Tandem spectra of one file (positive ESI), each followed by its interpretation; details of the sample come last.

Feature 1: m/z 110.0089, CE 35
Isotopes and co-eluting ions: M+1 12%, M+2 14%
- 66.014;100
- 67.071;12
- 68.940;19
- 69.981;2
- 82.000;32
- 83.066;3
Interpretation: Reads as inorganic or metal-containing ion. A better scan would help confirm this. Estimated probability 0.78. tR 4.8 min.

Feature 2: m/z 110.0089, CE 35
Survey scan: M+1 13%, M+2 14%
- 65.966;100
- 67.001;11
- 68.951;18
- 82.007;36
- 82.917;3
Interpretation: Reads as inorganic or metal-containing ion. A better scan would help confirm this. Estimated probability 0.77. tR 4.8 min.

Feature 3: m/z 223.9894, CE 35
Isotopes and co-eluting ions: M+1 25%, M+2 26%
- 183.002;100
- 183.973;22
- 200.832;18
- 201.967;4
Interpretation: Reads as inorganic or metal-containing ion. A better scan would help confirm this. Estimated probability 0.78. tR 4.8 min.

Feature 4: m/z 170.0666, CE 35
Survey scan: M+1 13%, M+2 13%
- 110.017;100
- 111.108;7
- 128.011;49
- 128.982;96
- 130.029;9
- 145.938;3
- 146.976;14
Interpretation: Likely magnesium adduct ion: MgC7H11N2Na+. A better scan would help confirm this. Estimated probability 0.72. tR 4.9 min.

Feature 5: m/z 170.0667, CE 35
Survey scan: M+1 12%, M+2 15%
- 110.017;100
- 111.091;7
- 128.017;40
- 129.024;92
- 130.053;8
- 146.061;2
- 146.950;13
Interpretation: Likely magnesium adduct ion: MgC7H11N2Na+. A better scan would help confirm this. Estimated probability 0.72. tR 4.8 min.

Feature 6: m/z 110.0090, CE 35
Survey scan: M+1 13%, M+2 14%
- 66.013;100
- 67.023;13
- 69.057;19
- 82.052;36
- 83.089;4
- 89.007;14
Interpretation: Reads as inorganic or metal-containing ion. A better scan would help confirm this. Estimated probability 0.76. tR 4.9 min.

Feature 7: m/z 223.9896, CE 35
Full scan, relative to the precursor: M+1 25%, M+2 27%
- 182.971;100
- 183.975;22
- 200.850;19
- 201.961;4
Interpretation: Reads as inorganic or metal-containing ion. Estimated probability 0.65. tR 4.8 min.

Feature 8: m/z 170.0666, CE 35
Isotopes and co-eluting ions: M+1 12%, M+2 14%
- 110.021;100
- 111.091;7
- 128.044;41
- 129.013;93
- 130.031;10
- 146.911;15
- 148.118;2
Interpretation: Likely magnesium adduct ion: MgC7H11N2Na+. A better scan would help confirm this. Estimated probability 0.72. tR 4.8 min.

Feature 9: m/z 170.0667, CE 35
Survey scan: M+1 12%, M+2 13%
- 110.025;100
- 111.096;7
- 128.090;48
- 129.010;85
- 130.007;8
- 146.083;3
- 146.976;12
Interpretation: Likely magnesium adduct ion: MgC7H11N2Na+. A better scan would help confirm this. Estimated probability 0.72. tR 4.8 min.

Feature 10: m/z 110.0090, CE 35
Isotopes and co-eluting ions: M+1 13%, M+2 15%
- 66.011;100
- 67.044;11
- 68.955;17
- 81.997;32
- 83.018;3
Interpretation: Reads as inorganic or metal-containing ion. A better scan would help confirm this. Estimated probability 0.77. tR 4.8 min.

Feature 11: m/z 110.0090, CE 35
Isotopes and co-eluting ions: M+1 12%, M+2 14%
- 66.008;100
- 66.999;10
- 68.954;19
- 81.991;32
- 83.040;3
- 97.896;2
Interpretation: Reads as inorganic or metal-containing ion. A better scan would help confirm this. Estimated probability 0.77. tR 4.8 min.

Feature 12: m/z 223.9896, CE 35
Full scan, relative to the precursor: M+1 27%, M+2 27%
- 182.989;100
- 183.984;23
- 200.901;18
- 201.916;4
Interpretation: Reads as inorganic or metal-containing ion. A better scan would help confirm this. Estimated probability 0.78. tR 4.8 min.

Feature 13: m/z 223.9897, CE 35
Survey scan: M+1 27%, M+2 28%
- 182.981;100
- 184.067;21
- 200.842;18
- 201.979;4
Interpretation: Reads as inorganic or metal-containing ion. Estimated probability 0.65. tR 4.9 min.

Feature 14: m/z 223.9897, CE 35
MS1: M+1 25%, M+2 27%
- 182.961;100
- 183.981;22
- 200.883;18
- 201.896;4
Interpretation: Reads as inorganic or metal-containing ion. Estimated probability 0.65. tR 4.8 min.

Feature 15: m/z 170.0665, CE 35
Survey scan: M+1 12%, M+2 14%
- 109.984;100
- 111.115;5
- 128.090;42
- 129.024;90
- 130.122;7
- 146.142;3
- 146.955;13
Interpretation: Likely magnesium adduct ion: MgC7H11N2Na+. A better scan would help confirm this. Estimated probability 0.72. tR 4.8 min.

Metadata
Listed for the study as a whole: Jatropha curcas, blank sample
Instrument: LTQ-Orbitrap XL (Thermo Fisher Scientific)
Sample metadata: organism: Jatropha curcas; tissue: fruit; dev stage: stage 1 (female flower-buds)
Study: Comparison of fruit metabolites among developmental stages of Jatropha curcas
Accession: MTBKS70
